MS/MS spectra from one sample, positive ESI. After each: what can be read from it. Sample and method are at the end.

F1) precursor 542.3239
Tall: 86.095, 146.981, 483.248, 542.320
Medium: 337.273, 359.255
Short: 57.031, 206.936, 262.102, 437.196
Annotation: C26H50NNaO7P+; most likely C26H50NO7P as [M+Na]+. No structure assigned. This scan alone may not settle the call. Observed at 410 s.
Peaks: 86.095: C5H12N+; 146.981: C2H5NaO4P+; 337.273: C21H37O3+; 542.320: precursor

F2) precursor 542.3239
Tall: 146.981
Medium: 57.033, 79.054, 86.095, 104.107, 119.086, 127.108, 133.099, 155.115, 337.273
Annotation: A weak lead: LPC 18:2, C26H50NO7P, [M+Na]+. Observed at 411 s.
Peaks: 57.033: C3H5O+; 79.054: C6H7+; 104.107: C5H14NO+; 146.981: C2H5NaO4P+

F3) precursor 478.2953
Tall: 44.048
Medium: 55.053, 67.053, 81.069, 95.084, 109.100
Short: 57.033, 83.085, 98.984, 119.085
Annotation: C23H45NO7P+; most likely C23H44NO7P as [M+H]+. No structure assigned. Likely class: Glycerophospholipids. Observed at 411 s.
Peaks: 44.048: C2H6N+; 55.053: C4H7+; 57.033: C3H5O+; 67.053: C5H7+; 81.069: C6H9+; 83.085: C6H11+; 95.084: C7H11+; 98.984: H4O4P+; 109.100: C8H13+; 119.085: C9H11+

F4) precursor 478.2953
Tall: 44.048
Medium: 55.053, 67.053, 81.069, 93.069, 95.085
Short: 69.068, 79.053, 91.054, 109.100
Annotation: C23H45NO7P+; most likely C23H44NO7P as [M+H]+. No structure assigned. Observed at 413 s.
Peaks: 44.048: C2H6N+; 55.053: C4H7+; 67.053: C5H7+; 79.053: C6H7+; 81.069: C6H9+; 91.054: C7H7+; 93.069: C7H9+; 95.085: C7H11+; 109.100: C8H13+

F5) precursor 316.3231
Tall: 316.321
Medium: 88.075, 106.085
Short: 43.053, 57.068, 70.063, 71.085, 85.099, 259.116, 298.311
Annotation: C19H42NO2+; most likely C19H41NO2 as [M+H]+. No structure assigned. This scan alone may not settle the call. Observed at 413 s.
Peaks: 43.053: C3H7+; 71.085: C5H11+; 88.075: C4H10NO+; 106.085: C4H12NO2+; 316.321: precursor
Candidates for C19H41NO2 [M+H]+, with the chance of each: 2-[2-hydroxyethyl(pentadecyl)amino]ethanol, CCCCCCCCCCCCCCCN(CCO)CCO, p=0.30; 2-[2-hydroxyethyl(13-methyltetradecyl)amino]ethanol, CC(C)CCCCCCCCCCCCN(CCO)CCO, p=0.03; none of these, p=0.67

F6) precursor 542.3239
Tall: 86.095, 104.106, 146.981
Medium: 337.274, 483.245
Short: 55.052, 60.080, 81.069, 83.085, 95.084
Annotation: C26H50NNaO7P+; most likely C26H50NO7P as [M+Na]+. No structure assigned. Observed at 414 s.
Peaks: 60.080: C3H10N+; 81.069: C6H9+; 83.085: C6H11+; 86.095: C5H12N+; 104.106: C5H14NO+; 146.981: C2H5NaO4P+; 483.245: C23H41NaO7P+ (C3H9N lost)

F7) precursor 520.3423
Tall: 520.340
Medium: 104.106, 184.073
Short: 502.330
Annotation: C26H51NO7P+; most likely C26H50NO7P as [M+H]+. No structure assigned. Observed at 414 s.
Peaks: 104.106: C5H14NO+; 184.073: C5H15NO4P+; 520.340: precursor

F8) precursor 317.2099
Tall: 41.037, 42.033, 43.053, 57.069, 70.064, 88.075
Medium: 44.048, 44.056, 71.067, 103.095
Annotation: Candidate ion formulas, none certain: C15H29N2O5+, score 0.10. Low-mass fragments fit 88.075 C4H10NO+, 70.064 C4H8N+, 57.069 C4H9+, 44.048 C2H6N+, 43.053 C3H7+, 42.033 C2H4N+. Often a marker: 70.064 (proline immonium); isomers are possible. Observed at 418 s.

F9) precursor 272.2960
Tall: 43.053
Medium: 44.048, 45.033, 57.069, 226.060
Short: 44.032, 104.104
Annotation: C17H38NO+; most likely C17H37NO as [M+H]+. No structure assigned. Observed at 419 s.
Peaks: 43.053: C3H7+; 44.048: C2H6N+; 45.033: C2H5O+; 57.069: C4H9+
Candidates for C17H37NO [M+H]+, with the chance of each: CCCCCCCCCCCCCC(C)NCCO (in silico), p=0.10; none of these, p=0.90

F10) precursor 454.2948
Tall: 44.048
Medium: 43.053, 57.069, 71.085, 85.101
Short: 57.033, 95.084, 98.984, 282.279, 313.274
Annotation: A weak lead: LPE 16:0, C21H44NO7P, [M+H]+. Observed at 420 s.
Peaks: 43.053: C3H7+; 44.048: C2H6N+; 57.033: C3H5O+; 57.069: C4H9+; 71.085: C5H11+; 85.101: C6H13+; 95.084: C7H11+; 98.984: H4O4P+; 282.279: C18H36NO+

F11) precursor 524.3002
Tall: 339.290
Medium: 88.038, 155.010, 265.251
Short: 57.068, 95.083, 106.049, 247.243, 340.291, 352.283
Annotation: Ion formula C24H47NO9P+; adduct and structure open. This scan alone may not settle the call. Observed at 421 s.

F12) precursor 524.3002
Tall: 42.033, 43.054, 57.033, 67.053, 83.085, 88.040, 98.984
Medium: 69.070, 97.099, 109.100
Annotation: Probably LPS 18:1, C24H46NO9P, as [M+H]+. Observed at 422 s.
Peaks: 42.033: C2H4N+; 43.054: C3H7+; 57.033: C3H5O+; 67.053: C5H7+; 69.070: C5H9+; 83.085: C6H11+; 88.040: C3H6NO2+; 98.984: H4O4P+; 109.100: C8H13+

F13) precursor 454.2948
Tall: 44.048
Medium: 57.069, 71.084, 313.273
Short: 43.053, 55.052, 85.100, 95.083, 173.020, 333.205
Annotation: A weak lead: LPE 16:0, C21H44NO7P, [M+H]+. Observed at 423 s.
Peaks: 43.053: C3H7+; 44.048: C2H6N+; 57.069: C4H9+; 71.084: C5H11+; 85.100: C6H13+; 173.020: C3H10O6P+; 313.273: C19H37O3+

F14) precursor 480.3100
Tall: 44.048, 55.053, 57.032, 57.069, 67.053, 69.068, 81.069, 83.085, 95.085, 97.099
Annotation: Probably LPE 18:1, C23H46NO7P, as [M+H]+. Observed at 425 s.
Peaks: 44.048: C2H6N+; 55.053: C4H7+; 57.032: C3H5O+; 57.069: C4H9+; 67.053: C5H7+; 69.068: C5H9+; 81.069: C6H9+; 83.085: C6H11+; 95.085: C7H11+

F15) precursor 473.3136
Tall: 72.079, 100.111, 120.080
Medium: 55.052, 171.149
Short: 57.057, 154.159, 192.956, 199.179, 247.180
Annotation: Ion formula probably C26H41N4O4+. Observed at 425 s.
Peaks: 72.079: C4H10N+; 100.111: C6H14N+; 120.080: C8H10N+; 171.149: C9H19N2O+; 199.179: C11H23N2O+; 247.180: C15H23N2O+

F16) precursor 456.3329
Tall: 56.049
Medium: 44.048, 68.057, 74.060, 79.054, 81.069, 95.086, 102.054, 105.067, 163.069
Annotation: Ion formula C25H46NO6+; adduct and structure open. This scan alone may not settle the call. Observed at 426 s.
Peaks: 44.048: C2H6N+; 56.049: C3H6N+; 74.060: C3H8NO+; 79.054: C6H7+; 81.069: C6H9+; 95.086: C7H11+; 102.054: C4H8NO2+

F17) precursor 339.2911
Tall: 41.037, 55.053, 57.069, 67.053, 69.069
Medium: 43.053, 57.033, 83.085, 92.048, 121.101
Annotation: C21H39O3+; most likely C21H38O3 as [M+H]+. No structure assigned. Observed at 427 s.
Peaks: 41.037: C3H5+; 43.053: C3H7+; 57.033: C3H5O+; 57.069: C4H9+; 67.053: C5H7+; 69.069: C5H9+; 83.085: C6H11+; 121.101: C9H13+
Candidates for C21H38O3 [M+H]+, with the chance of each: Glycidyl oleate, CCCCCCCCC=CCCCCCCCC(=O)OCC1CO1, p=0.49; none of these, p=0.51

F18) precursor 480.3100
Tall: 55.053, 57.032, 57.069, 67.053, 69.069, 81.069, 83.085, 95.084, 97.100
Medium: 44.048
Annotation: Probably LPE 18:1, C23H46NO7P, as [M+H]+. Observed at 427 s.
Peaks: 44.048: C2H6N+; 55.053: C4H7+; 57.032: C3H5O+; 57.069: C4H9+; 67.053: C5H7+; 69.069: C5H9+; 81.069: C6H9+; 83.085: C6H11+; 95.084: C7H11+; 97.100: C7H13+

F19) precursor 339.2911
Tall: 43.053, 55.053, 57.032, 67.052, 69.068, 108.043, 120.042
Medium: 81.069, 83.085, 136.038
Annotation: C21H39O3+; most likely C21H38O3 as [M+H]+. No structure assigned. Much of the strong signal is not assigned to this ion. Observed at 428 s.

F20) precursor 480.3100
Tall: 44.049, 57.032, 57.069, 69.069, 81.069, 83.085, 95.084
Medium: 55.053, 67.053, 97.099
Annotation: Probably LPE 18:1, C23H46NO7P, as [M+H]+. Observed at 428 s.
Peaks: 44.049: C2H6N+; 55.053: C4H7+; 57.032: C3H5O+; 57.069: C4H9+; 67.053: C5H7+; 69.069: C5H9+; 81.069: C6H9+; 83.085: C6H11+; 95.084: C7H11+

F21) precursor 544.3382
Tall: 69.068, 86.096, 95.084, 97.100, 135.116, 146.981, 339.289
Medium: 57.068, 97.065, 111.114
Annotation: C26H52NNaO7P+; most likely C26H52NO7P as [M+Na]+. No structure assigned. This scan alone may not settle the call. Observed at 430 s.
Peaks: 86.096: C5H12N+; 95.084: C7H11+; 97.065: C6H9O+; 97.100: C7H13+; 135.116: C10H15+; 146.981: C2H5NaO4P+

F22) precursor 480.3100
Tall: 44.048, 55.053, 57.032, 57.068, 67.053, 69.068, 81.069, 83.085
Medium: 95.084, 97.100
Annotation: A weak lead: LPE 18:1, C23H46NO7P, [M+H]+. Observed at 431 s.
Peaks: 44.048: C2H6N+; 57.032: C3H5O+; 57.068: C4H9+; 67.053: C5H7+; 81.069: C6H9+; 83.085: C6H11+; 95.084: C7H11+; 97.100: C7H13+

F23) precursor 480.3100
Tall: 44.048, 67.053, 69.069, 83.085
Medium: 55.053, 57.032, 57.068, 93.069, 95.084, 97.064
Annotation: A weak lead: LPE 18:1, C23H46NO7P, [M+H]+. Observed at 432 s.
Peaks: 44.048: C2H6N+; 55.053: C4H7+; 57.032: C3H5O+; 57.068: C4H9+; 67.053: C5H7+; 69.069: C5H9+; 83.085: C6H11+; 93.069: C7H9+; 95.084: C7H11+; 97.064: C6H9O+

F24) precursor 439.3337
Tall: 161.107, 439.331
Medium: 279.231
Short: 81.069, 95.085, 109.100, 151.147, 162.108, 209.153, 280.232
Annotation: C28H43N2O2+; most likely C28H42N2O2 as [M+H]+. No structure assigned. Observed at 433 s.
Peaks: 95.085: C7H11+; 161.107: C10H13N2+; 279.231: C18H31O2+; 439.331: precursor

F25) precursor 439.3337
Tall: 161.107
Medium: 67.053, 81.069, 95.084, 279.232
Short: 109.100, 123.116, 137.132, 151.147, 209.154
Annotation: Ion formula probably C28H43N2O2+. Observed at 433 s.
Peaks: 67.053: C5H7+; 81.069: C6H9+; 95.084: C7H11+; 109.100: C8H13+; 123.116: C9H15+; 137.132: C10H17+; 161.107: C10H13N2+; 209.154: C13H21O2+

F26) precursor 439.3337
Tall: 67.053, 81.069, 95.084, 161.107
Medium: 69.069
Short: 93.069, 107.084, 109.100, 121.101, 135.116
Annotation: Ion formula probably C28H43N2O2+. Observed at 433 s.
Peaks: 67.053: C5H7+; 69.069: C5H9+; 81.069: C6H9+; 93.069: C7H9+; 95.084: C7H11+; 107.084: C8H11+; 109.100: C8H13+; 121.101: C9H13+; 135.116: C10H15+; 161.107: C10H13N2+

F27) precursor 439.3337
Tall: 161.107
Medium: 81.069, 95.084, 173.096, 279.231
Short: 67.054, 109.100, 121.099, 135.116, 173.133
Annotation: Ion formula probably C28H43N2O2+. Observed at 435 s.
Peaks: 67.054: C5H7+; 81.069: C6H9+; 95.084: C7H11+; 109.100: C8H13+; 121.099: C9H13+; 135.116: C10H15+; 161.107: C10H13N2+; 173.096: C12H13O+; 279.231: C18H31O2+

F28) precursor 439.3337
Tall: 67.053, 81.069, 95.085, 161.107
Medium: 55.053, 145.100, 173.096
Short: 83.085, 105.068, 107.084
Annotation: Ion formula probably C28H43N2O2+. Observed at 435 s.
Peaks: 55.053: C4H7+; 67.053: C5H7+; 81.069: C6H9+; 83.085: C6H11+; 95.085: C7H11+; 105.068: C8H9+; 107.084: C8H11+; 145.100: C11H13+; 161.107: C10H13N2+; 173.096: C12H13O+

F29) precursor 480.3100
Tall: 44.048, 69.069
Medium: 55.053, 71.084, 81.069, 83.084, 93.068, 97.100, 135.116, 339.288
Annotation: A weak lead: LPE 18:1, C23H46NO7P, [M+H]+. Observed at 436 s.
Peaks: 44.048: C2H6N+; 55.053: C4H7+; 69.069: C5H9+; 71.084: C5H11+; 81.069: C6H9+; 83.084: C6H11+; 93.068: C7H9+; 97.100: C7H13+; 135.116: C10H15+; 339.288: C21H39O3+

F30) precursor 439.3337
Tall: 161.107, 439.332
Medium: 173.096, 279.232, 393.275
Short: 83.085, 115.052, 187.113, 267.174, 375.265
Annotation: C28H43N2O2+; most likely C28H42N2O2 as [M+H]+. No structure assigned. Observed at 437 s.
Peaks: 83.085: C6H11+; 161.107: C10H13N2+; 267.174: C19H23O+; 279.232: C18H31O2+; 375.265: C27H35O+ (CH8N2O lost); 393.275: C27H37O2+ (CH6N2 lost); 439.332: precursor

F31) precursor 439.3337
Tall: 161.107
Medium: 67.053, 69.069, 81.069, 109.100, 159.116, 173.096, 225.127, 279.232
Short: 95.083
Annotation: C28H43N2O2+; most likely C28H42N2O2 as [M+H]+. No structure assigned. This scan alone may not settle the call. Observed at 437 s.
Peaks: 69.069: C5H9+; 81.069: C6H9+; 109.100: C8H13+; 159.116: C12H15+; 161.107: C10H13N2+; 173.096: C12H13O+; 225.127: C16H17O+

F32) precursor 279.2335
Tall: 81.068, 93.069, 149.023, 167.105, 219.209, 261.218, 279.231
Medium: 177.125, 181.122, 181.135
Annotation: A weak lead: FA 18:3, C18H30O2, [M+H]+. Observed at 441 s.
Peaks: 81.068: C6H9+; 93.069: C7H9+; 167.105: C10H15O2+; 181.122: C11H17O2+ (C7H14 lost); 219.209: C16H27+ (C2H4O2 lost); 261.218: C18H29O+ (H2O lost); 279.231: precursor

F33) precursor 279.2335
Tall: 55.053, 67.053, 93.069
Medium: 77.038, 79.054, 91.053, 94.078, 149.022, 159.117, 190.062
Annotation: A weak lead: FA 18:3, C18H30O2, [M+H]+. Observed at 441 s.
Peaks: 55.053: C4H7+; 67.053: C5H7+; 77.038: C6H5+; 79.054: C6H7+; 91.053: C7H7+; 93.069: C7H9+

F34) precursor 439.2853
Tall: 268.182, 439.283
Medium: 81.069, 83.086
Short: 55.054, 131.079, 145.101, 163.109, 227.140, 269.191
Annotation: Low-mass fragments fit 145.101 C11H13+, 83.086 C6H11+, 81.069 C6H9+, 55.054 C4H7+. Observed at 446 s.

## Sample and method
Organism or sample type: Aspergillus parvulus
Mass spectrometer: 6545 Q-TOF LC/MS
Medium: malt extract autolysate agar (Oxoid)
Setting: agar plate screening
Strain: IBT 22039
Study: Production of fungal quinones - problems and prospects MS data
